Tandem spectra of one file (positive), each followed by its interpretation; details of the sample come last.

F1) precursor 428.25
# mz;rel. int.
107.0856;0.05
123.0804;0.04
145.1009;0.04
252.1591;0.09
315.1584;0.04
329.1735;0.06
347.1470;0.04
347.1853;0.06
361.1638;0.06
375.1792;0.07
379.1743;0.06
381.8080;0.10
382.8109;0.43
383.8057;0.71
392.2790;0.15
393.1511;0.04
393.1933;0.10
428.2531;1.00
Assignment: Fragments with one fitting formula: 123.0804 C8H11O+, 107.0856 C8H11+. It comes off at 7.0 min.

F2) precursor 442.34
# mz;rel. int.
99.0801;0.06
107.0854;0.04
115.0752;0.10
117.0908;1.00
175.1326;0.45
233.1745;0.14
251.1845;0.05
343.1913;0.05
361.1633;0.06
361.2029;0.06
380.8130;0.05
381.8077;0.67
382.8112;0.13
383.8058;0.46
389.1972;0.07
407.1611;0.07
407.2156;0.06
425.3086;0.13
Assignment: Fragments with one fitting formula: 117.0908 C6H13O2+, 115.0752 C6H11O2+, 99.0801 C6H11O+. It comes off at 7.0 min.

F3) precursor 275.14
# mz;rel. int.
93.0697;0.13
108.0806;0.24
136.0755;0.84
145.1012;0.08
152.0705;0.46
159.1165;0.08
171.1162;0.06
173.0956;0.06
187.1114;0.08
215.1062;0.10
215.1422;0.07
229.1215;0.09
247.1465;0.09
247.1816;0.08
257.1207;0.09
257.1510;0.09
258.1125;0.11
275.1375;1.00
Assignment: Fragments with one fitting formula: 171.1162 C13H15+, 159.1165 C12H15+, 152.0705 C8H10NO2+, 136.0755 C8H10NO+, 108.0806 C7H10N+, 93.0697 C7H9+. It comes off at 7.1 min.

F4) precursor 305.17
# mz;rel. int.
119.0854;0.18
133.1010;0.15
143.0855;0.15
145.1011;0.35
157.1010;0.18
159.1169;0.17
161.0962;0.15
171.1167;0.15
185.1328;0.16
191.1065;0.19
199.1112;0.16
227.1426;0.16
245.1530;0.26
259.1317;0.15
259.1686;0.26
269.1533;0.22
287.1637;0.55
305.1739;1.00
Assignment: Likely calcium adduct ion: CaC13H31NO2S+. Confidence 0.53. It comes off at 7.1 min.

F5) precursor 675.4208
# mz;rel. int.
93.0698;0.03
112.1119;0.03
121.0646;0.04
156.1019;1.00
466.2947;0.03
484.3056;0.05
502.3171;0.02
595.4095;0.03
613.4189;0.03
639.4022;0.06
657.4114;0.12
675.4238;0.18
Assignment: Fragments with one fitting formula: 156.1019 C8H14NO2+. It comes off at 7.1 min.

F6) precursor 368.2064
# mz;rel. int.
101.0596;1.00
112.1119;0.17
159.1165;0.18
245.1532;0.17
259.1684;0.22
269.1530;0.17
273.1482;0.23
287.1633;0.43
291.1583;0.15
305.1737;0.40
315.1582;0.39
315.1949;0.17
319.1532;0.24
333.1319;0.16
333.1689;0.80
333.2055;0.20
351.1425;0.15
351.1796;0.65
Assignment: Fragments with one fitting formula: 159.1165 C12H15+, 112.1119 C7H14N+, 101.0596 C5H9O2+. It comes off at 7.1 min.

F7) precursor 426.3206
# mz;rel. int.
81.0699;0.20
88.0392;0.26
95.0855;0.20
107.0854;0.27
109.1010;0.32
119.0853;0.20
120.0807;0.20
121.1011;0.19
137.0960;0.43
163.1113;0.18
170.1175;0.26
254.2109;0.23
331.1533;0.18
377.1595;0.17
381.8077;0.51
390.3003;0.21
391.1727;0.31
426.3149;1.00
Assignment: Fragments with one fitting formula: 170.1175 C9H16NO2+, 163.1113 C11H15O+, 137.0960 C9H13O+, 121.1011 C9H13+, 120.0807 C8H10N+, 119.0853 C9H11+, 109.1010 C8H13+, 107.0854 C8H11+, 95.0855 C7H11+, 88.0392 C3H6NO2+, 81.0699 C6H9+. It comes off at 7.2 min.

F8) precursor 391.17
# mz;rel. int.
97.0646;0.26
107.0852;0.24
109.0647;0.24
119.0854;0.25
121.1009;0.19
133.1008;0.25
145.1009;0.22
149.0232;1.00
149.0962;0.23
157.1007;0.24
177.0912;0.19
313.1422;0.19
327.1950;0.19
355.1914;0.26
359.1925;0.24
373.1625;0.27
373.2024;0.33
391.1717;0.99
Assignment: Fragments with one fitting formula: 157.1007 C12H13+, 149.0962 C10H13O+, 121.1009 C9H13+, 119.0854 C9H11+, 109.0647 C7H9O+, 107.0852 C8H11+, 97.0646 C6H9O+. It comes off at 7.2 min.

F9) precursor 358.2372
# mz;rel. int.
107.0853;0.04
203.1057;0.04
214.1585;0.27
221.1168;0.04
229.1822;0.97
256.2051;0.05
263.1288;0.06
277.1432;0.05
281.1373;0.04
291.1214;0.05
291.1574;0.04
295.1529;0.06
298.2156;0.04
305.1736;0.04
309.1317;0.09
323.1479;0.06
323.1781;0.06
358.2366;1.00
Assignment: No annotation. It comes off at 7.2 min.

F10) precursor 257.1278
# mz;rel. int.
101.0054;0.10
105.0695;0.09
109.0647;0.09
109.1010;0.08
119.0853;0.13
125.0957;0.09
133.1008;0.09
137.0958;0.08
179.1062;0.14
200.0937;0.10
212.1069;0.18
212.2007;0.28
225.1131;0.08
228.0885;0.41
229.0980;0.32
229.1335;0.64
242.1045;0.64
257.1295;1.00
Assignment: Fragments with one fitting formula: 137.0958 C9H13O+, 125.0957 C8H13O+, 119.0853 C9H11+, 109.1010 C8H13+, 109.0647 C7H9O+, 105.0695 C8H9+. It comes off at 7.3 min.

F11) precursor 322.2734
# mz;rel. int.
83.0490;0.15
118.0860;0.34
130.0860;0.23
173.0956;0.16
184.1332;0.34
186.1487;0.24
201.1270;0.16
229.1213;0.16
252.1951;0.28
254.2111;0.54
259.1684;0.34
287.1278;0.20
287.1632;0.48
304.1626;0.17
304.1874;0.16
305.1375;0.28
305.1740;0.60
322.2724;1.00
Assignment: Fragments with one fitting formula: 130.0860 C6H12NO2+, 118.0860 C5H12NO2+, 83.0490 C5H7O+. It comes off at 7.3 min.

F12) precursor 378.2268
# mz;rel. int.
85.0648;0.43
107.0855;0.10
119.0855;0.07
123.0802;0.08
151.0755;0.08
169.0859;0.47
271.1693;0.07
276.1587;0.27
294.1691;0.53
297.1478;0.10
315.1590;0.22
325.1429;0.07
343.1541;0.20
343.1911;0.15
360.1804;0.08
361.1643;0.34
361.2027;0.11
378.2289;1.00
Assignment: Fragments with one fitting formula: 151.0755 C9H11O2+, 123.0802 C8H11O+, 119.0855 C9H11+, 107.0855 C8H11+, 85.0648 C5H9O+. It comes off at 7.3 min.

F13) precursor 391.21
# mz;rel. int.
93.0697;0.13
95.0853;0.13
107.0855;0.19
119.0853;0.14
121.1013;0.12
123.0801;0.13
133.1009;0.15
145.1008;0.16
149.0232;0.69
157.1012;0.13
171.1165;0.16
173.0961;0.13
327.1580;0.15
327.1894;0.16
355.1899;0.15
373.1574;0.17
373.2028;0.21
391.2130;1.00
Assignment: Fragments with one fitting formula: 171.1165 C13H15+, 157.1012 C12H13+, 123.0801 C8H11O+, 121.1013 C9H13+, 119.0853 C9H11+, 107.0855 C8H11+, 95.0853 C7H11+, 93.0697 C7H9+. It comes off at 7.3 min.

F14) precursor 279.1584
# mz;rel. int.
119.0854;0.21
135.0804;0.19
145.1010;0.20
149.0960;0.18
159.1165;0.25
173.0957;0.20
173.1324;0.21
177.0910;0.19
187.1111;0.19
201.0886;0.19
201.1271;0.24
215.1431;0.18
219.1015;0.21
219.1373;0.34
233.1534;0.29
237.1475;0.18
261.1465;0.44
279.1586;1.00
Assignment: Fragments with one fitting formula: 173.1324 C13H17+, 159.1165 C12H15+, 149.0960 C10H13O+, 119.0854 C9H11+. It comes off at 7.3 min.

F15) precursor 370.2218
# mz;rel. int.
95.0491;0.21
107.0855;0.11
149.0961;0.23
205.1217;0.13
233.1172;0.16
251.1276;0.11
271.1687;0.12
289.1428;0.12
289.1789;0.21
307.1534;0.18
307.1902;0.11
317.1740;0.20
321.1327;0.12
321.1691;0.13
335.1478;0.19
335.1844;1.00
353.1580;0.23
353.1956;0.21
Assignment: Fragments with one fitting formula: 149.0961 C10H13O+, 107.0855 C8H11+, 95.0491 C6H7O+. It comes off at 7.4 min.

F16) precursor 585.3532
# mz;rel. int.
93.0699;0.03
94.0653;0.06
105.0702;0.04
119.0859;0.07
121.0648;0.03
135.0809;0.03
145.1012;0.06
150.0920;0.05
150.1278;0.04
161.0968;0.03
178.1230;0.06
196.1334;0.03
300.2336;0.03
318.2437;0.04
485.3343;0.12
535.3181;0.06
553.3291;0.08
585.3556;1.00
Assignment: Fragments with one fitting formula: 150.1278 C10H16N+, 121.0648 C8H9O+, 119.0859 C9H11+, 105.0702 C8H9+, 94.0653 C6H8N+, 93.0699 C7H9+. It comes off at 7.4 min.

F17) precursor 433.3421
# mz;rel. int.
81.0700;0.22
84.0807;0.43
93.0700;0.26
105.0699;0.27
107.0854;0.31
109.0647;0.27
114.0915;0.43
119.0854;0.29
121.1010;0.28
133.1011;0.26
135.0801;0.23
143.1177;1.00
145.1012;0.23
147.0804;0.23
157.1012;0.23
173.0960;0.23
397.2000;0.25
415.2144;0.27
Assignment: Fragments with one fitting formula: 157.1012 C12H13+, 143.1177 C7H15N2O+, 121.1010 C9H13+, 119.0854 C9H11+, 114.0915 C6H12NO+, 109.0647 C7H9O+, 107.0854 C8H11+, 105.0699 C8H9+, 93.0700 C7H9+, 84.0807 C5H10N+, 81.0700 C6H9+. It comes off at 7.4 min.

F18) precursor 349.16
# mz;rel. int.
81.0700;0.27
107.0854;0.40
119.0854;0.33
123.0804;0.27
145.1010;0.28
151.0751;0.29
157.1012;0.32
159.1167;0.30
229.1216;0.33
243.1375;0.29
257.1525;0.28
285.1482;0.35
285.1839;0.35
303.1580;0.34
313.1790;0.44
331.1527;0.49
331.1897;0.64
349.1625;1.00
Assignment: Likely calcium adduct ion: CaC14H31NO4S+. Confidence 0.60. It comes off at 7.4 min.

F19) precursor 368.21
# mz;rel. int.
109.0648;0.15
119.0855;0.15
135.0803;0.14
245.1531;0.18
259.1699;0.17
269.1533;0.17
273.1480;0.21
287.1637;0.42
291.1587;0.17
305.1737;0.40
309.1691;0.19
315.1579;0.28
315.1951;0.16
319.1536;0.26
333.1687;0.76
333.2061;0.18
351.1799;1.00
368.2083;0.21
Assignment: Likely calcium adduct ion: CaC18H34NO4+. Confidence 0.53. It comes off at 7.5 min.

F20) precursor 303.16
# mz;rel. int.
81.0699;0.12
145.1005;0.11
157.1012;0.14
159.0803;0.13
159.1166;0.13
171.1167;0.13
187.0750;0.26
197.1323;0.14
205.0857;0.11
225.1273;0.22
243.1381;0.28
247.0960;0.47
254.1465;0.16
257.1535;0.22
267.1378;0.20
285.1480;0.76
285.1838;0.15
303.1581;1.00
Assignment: Fragments with one fitting formula: 171.1167 C13H15+, 159.1166 C12H15+, 157.1012 C12H13+, 81.0699 C6H9+. It comes off at 7.5 min.

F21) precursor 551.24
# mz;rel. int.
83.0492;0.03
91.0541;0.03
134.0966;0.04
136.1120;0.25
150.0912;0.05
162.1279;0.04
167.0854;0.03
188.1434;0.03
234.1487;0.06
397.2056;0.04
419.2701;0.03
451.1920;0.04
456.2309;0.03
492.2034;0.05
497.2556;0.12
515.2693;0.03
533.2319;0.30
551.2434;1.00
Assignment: Fragments with one fitting formula: 162.1279 C11H16N+, 150.0912 C9H12NO+, 136.1120 C9H14N+, 134.0966 C9H12N+, 91.0541 C7H7+, 83.0492 C5H7O+. It comes off at 7.6 min.

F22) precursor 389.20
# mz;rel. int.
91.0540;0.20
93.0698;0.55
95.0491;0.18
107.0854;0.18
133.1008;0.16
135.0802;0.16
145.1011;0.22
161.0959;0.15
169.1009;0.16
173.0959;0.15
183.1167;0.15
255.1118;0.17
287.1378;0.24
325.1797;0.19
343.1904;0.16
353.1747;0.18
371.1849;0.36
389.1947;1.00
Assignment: Fragments with one fitting formula: 169.1009 C13H13+, 107.0854 C8H11+, 95.0491 C6H7O+, 93.0698 C7H9+, 91.0540 C7H7+. It comes off at 7.6 min.

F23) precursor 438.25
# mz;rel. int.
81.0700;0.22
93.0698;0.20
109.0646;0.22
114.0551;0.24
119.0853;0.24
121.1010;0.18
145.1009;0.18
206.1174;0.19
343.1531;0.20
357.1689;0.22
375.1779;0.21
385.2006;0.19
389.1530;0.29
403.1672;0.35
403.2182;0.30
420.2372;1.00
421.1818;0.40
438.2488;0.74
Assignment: Fragments with one fitting formula: 121.1010 C9H13+, 119.0853 C9H11+, 114.0551 C5H8NO2+, 109.0646 C7H9O+, 93.0698 C7H9+, 81.0700 C6H9+. It comes off at 7.6 min.

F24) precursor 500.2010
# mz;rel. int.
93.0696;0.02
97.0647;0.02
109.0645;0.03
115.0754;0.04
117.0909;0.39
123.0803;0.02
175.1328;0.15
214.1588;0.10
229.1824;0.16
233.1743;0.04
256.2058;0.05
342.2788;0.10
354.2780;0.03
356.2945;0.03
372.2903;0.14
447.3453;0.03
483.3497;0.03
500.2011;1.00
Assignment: Fragments with one fitting formula: 117.0909 C6H13O2+, 115.0754 C6H11O2+, 109.0645 C7H9O+. It comes off at 7.6 min.

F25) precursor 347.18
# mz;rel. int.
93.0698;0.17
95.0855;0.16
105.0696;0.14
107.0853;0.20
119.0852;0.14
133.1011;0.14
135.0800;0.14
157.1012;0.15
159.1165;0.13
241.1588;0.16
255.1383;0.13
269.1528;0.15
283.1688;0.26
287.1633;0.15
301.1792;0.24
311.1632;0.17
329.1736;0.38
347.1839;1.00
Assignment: Fragments with one fitting formula: 159.1165 C12H15+, 157.1012 C12H13+, 119.0852 C9H11+, 107.0853 C8H11+, 105.0696 C8H9+, 95.0855 C7H11+, 93.0698 C7H9+. It comes off at 7.7 min.
